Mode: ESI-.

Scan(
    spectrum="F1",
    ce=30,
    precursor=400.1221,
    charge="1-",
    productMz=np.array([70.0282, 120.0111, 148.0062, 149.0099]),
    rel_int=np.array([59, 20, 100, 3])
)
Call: Candidate ion formulas, none certain: C21H22NO5S- (score 0.33, explains 96%). Low-mass fragments fit 70.0282 C3H4NO-. RT = 102 s

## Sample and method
Organism or sample type: Mus musculus
Acquired on: Thermo Q Exactive Orbitrap
Preparation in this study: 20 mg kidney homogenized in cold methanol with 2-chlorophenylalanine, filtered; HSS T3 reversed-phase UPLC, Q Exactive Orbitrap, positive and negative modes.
This injection: time: day 21 after surgery; material: kidney; method: negative mode; strain: C57BL/6; treatment: unilateral ischemia-reperfusion (UIR)
Data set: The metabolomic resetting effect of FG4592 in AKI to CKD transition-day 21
